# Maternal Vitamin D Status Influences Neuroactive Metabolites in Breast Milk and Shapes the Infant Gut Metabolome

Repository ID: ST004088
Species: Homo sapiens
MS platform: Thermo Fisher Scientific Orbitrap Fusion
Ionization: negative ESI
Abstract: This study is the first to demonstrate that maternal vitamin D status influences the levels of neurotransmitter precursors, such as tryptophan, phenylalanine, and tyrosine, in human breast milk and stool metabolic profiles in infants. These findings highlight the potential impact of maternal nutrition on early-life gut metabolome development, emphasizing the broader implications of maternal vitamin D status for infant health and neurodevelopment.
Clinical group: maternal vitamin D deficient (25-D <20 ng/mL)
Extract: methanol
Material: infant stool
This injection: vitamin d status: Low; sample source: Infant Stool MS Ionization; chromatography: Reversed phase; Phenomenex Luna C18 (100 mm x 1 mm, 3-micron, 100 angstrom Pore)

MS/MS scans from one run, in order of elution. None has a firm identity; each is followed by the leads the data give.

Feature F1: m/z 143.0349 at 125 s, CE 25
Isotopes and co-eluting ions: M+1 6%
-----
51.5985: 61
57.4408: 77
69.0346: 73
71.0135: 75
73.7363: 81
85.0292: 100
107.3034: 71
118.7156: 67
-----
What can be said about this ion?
Ion formula C6H7O4-; adduct and structure open. Some main peaks are unassigned, so the spectrum may be mixed.

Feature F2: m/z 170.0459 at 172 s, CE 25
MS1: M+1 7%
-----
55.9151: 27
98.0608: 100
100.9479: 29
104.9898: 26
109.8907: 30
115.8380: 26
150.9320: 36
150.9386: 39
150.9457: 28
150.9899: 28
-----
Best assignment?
Ion formula probably C7H8NO4-. Possibly formed in the source.

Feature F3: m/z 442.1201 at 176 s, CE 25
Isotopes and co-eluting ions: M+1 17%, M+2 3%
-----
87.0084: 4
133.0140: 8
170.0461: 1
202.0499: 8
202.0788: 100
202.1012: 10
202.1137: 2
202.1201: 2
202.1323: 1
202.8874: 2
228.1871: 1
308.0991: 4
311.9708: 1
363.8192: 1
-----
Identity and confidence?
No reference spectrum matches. Tentative formulas, best first: C18H25N3O6PS- (score 0.14, explains 89%).

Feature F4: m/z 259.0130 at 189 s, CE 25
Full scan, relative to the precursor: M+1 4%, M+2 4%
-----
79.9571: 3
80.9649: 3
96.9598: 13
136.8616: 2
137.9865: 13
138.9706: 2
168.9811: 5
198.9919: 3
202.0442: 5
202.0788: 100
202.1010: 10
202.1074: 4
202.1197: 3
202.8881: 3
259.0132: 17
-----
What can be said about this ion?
Ion C6H11O9S-, likely [M-H]- of C6H12O9S; structure open. Some main peaks are unassigned, so the spectrum may be mixed.

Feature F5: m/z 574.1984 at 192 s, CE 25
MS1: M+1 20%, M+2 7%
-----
83.0134: 8 (C4H3O2-)
89.0241: 2
101.0241: 4 (C4H5O3-)
119.0348: 2
142.0508: 17 (C6H8NO3-)
150.9224: 1
150.9384: 1
163.0610: 4 (C6H11O5-)
202.0439: 6
202.0500: 6 (C11H8NO3-)
202.0788: 100
202.1012: 10
202.1074: 4
202.1193: 2
202.8816: 2
202.8908: 2
205.0717: 23 (C8H13O6-)
206.0754: 1
247.0825: 4
325.1143: 9 (C12H21O10-)
-----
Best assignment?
Ion C21H36NO17-, likely [M+HCOO]- of C20H35NO15; structure open.

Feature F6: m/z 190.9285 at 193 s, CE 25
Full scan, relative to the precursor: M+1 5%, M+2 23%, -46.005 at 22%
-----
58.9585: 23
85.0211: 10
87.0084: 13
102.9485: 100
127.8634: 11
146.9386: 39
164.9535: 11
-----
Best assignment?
Reads as inorganic or metal-containing ion.

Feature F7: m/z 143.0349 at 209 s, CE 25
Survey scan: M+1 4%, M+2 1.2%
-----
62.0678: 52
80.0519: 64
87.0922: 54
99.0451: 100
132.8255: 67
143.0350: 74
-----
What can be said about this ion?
Ion formula C6H7O4-; adduct and structure open. Some main peaks are unassigned, so the spectrum may be mixed.

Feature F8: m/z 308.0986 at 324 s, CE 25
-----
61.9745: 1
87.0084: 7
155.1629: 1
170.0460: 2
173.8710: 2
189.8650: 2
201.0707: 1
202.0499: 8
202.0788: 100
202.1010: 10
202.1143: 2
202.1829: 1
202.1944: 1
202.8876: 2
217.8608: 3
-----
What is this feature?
Ion formula probably C11H18NO9-. This spectrum alone may not be enough to confirm it. Some main peaks are unassigned, so the spectrum may be mixed. The spectrum may be mixed.
